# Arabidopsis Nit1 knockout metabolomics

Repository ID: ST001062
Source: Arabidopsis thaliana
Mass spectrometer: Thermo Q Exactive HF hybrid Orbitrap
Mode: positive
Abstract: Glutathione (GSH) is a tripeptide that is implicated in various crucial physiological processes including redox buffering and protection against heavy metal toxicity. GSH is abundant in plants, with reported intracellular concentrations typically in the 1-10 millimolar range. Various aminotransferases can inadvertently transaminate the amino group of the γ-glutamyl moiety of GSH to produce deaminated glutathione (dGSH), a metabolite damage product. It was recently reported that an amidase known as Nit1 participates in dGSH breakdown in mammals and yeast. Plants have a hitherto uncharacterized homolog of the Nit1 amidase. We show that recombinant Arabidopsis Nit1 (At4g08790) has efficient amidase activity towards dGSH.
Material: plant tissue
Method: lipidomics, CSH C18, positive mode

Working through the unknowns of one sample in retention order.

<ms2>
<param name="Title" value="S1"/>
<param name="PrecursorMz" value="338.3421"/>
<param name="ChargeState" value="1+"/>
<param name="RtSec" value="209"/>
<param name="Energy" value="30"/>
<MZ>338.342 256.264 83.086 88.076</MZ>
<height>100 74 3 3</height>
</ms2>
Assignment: Main product ions: 256.264 C16H34NO+, 83.086 C6H11+. Ion C22H44NO+, likely [M+H]+ of C22H43NO; structure open. Estimated probability 0.75.
Ranked candidates for C22H43NO [M+H]+: N-cyclohexylhexadecanamide, CCCCCCCCCCCCCCCC(=O)NC1CCCCC1: 11%; none of these: 89%

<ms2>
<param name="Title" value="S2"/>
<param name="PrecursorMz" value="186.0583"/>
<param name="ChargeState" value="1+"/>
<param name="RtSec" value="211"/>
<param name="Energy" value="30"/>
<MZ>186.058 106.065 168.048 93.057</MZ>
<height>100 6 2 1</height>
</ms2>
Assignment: Mass differences fit H2O to 168.048. Best ion formula, uncertain: C8H12NO2S+. This spectrum alone may not be enough to confirm it. Estimated probability 0.73.

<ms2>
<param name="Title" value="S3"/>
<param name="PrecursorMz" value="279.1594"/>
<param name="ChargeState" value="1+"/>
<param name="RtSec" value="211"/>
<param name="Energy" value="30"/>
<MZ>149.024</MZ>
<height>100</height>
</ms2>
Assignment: [M+H]+ of C16H22O4; a weak lead is Dibutyl phthalate, CCCCOC(=O)c1ccccc1C(=O)OCCCC or something close to it. Class: Benzene and substituted derivatives. Estimated probability 0.63.
Ranked candidates for C16H22O4 [M+H]+: Dibutyl phthalate, CCCCOC(=O)c1ccccc1C(=O)OCCCC: 48%; Diisobutyl phthalate, CC(C)COC(=O)c1ccccc1C(=O)OCC(C)C: 7%; Octyl hydrogen phthalate, CCCCCCCCOC(=O)c1ccccc1C(=O)O: 6%; MEHP, CCCCC(CC)COC(=O)c1ccccc1C(=O)O: 4%; none of these: 35%

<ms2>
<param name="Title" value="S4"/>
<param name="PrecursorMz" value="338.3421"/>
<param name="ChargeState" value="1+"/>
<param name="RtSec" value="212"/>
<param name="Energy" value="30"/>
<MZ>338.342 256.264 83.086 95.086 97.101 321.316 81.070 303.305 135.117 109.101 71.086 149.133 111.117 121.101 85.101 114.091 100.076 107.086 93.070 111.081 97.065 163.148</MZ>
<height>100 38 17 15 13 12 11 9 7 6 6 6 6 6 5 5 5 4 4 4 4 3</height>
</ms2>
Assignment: Mass differences fit NH3 to 321.316, H2O + NH3 to 303.305. Fragments: 256.264 C16H34NO+, 97.101 C7H13+, 95.086 C7H11+, 83.086 C6H11+. Ion C22H44NO+, likely [M+H]+ of C22H43NO; structure open. Estimated probability 0.75.

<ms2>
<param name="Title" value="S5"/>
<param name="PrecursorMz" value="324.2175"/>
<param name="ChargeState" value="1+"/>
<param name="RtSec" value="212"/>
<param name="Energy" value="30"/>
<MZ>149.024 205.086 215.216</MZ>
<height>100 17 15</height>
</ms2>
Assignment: Best ion formula, uncertain: C18H30NO4+. Class: Benzene and substituted derivatives. Estimated probability 0.84.

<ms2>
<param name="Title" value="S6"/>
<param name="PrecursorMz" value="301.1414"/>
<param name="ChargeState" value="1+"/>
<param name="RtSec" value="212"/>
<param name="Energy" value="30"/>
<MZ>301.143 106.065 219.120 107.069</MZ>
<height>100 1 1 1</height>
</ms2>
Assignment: The ion is C16H22NaO4+. Another ion of the same compound would help confirm this.

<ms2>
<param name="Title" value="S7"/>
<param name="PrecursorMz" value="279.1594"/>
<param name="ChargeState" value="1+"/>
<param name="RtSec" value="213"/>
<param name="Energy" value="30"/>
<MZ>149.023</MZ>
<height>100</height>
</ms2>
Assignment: [M+H]+ of C16H22O4; a weak lead is Dibutyl phthalate, CCCCOC(=O)c1ccccc1C(=O)OCCCC or something close to it. Class: Benzene and substituted derivatives. Estimated probability 0.63.
Ranked candidates for C16H22O4 [M+H]+: Dibutyl phthalate, CCCCOC(=O)c1ccccc1C(=O)OCCCC: 47%; Diisobutyl phthalate, CC(C)COC(=O)c1ccccc1C(=O)OCC(C)C: 7%; Octyl hydrogen phthalate, CCCCCCCCOC(=O)c1ccccc1C(=O)O: 5%; MEHP, CCCCC(CC)COC(=O)c1ccccc1C(=O)O: 4%; none of these: 37%

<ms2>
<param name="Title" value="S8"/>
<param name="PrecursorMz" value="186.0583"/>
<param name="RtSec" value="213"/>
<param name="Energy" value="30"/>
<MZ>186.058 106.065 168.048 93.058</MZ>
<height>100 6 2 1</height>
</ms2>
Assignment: Mass differences fit H2O to 168.048. Best ion formula, uncertain: C8H12NO2S+. This spectrum alone may not be enough to confirm it. Estimated probability 0.71.

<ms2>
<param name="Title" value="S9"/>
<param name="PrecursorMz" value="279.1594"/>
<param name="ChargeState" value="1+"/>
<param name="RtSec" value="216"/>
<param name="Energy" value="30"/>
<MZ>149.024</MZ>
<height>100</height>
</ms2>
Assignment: [M+H]+ of C16H22O4; a weak lead is Dibutyl phthalate, CCCCOC(=O)c1ccccc1C(=O)OCCCC or something close to it. Class: Benzene and substituted derivatives. Estimated probability 0.52.
Ranked candidates for C16H22O4 [M+H]+: Dibutyl phthalate, CCCCOC(=O)c1ccccc1C(=O)OCCCC: 41%; Diisobutyl phthalate, CC(C)COC(=O)c1ccccc1C(=O)OCC(C)C: 11%; Octyl hydrogen phthalate, CCCCCCCCOC(=O)c1ccccc1C(=O)O: 7%; MEHP, CCCCC(CC)COC(=O)c1ccccc1C(=O)O: 4%; none of these: 37%

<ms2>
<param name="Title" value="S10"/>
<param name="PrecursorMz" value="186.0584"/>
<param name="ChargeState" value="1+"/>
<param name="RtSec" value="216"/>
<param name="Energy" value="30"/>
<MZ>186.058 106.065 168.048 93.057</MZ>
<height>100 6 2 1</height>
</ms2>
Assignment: Mass differences fit H2O to 168.048. Best ion formula, uncertain: C8H12NO2S+. This spectrum alone may not be enough to confirm it. Estimated probability 0.80.

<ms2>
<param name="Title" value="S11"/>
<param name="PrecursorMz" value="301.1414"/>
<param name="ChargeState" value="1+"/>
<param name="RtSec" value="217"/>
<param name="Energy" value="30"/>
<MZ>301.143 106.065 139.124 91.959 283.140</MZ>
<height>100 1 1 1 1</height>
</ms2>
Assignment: The ion is C16H22NaO4+. Another ion of the same compound would help confirm this.

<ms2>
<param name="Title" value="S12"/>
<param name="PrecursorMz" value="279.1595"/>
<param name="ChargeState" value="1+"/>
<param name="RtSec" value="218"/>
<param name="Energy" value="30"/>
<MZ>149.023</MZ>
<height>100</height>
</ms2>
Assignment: [M+H]+ of C16H22O4; a weak lead is Dibutyl phthalate, CCCCOC(=O)c1ccccc1C(=O)OCCCC or something close to it. Class: Benzene and substituted derivatives. Estimated probability 0.64.
Ranked candidates for C16H22O4 [M+H]+: Dibutyl phthalate, CCCCOC(=O)c1ccccc1C(=O)OCCCC: 48%; Diisobutyl phthalate, CC(C)COC(=O)c1ccccc1C(=O)OCC(C)C: 7%; Octyl hydrogen phthalate, CCCCCCCCOC(=O)c1ccccc1C(=O)O: 5%; MEHP, CCCCC(CC)COC(=O)c1ccccc1C(=O)O: 4%; none of these: 36%

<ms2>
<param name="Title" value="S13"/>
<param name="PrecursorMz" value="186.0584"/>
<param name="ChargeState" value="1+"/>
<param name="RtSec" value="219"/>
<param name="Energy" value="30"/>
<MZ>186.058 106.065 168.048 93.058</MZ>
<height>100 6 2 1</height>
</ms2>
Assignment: Mass differences fit H2O to 168.048. Best ion formula, uncertain: C8H12NO2S+. This spectrum alone may not be enough to confirm it. Estimated probability 0.81.

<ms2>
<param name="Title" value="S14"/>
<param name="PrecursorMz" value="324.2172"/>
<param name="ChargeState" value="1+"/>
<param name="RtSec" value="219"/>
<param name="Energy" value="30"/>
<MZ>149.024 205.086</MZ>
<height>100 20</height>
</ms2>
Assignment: [M+NH4]+ of C18H26O4; probably Dipentyl phthalate, CCCCCOC(=O)c1ccccc1C(=O)OCCCCC or a near isomer. Class: Benzene and substituted derivatives. Estimated probability 0.83.

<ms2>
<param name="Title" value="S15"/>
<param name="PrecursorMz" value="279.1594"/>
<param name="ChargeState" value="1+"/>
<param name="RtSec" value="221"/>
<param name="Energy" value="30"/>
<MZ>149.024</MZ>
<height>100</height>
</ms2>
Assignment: [M+H]+ of C16H22O4; a weak lead is Dibutyl phthalate, CCCCOC(=O)c1ccccc1C(=O)OCCCC or something close to it. Class: Benzene and substituted derivatives. Estimated probability 0.61.
Ranked candidates for C16H22O4 [M+H]+: Dibutyl phthalate, CCCCOC(=O)c1ccccc1C(=O)OCCCC: 48%; Diisobutyl phthalate, CC(C)COC(=O)c1ccccc1C(=O)OCC(C)C: 7%; Octyl hydrogen phthalate, CCCCCCCCOC(=O)c1ccccc1C(=O)O: 5%; MEHP, CCCCC(CC)COC(=O)c1ccccc1C(=O)O: 4%; none of these: 36%
